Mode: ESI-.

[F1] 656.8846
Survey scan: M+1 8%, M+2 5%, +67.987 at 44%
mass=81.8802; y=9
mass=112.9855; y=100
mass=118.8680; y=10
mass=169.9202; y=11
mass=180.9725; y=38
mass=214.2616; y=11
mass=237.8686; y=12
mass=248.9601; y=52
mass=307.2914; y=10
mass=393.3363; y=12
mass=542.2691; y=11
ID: Likely inorganic or metal-containing ion. (p = 0.80). RT 14.5 min. Collision energy 30.

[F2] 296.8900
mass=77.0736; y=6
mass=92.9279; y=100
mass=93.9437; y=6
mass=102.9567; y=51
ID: Likely salt cluster ion: C3H3O6Cl2Na4-. (p = 0.94) The spectrum may be mixed. RT 14.5 min. Collision energy 30.

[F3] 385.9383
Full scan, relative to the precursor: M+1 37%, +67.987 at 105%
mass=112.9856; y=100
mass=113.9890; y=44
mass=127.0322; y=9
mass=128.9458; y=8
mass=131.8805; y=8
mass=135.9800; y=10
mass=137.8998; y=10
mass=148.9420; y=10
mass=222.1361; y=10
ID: Likely inorganic or metal-containing ion. (p = 0.65). RT 14.5 min. Collision energy 30.

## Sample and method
Species: Helicoverpa armigera
MS platform: Thermo Fusion Tribrid Orbitrap
Preparation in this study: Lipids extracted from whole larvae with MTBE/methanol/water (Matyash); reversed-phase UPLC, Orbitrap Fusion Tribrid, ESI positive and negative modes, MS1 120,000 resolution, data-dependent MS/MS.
Medium: artificial diet
Material: whole larvae
Treatment: artificial diet (control)
Method: negative mode
Time: late response (48 h)
Study: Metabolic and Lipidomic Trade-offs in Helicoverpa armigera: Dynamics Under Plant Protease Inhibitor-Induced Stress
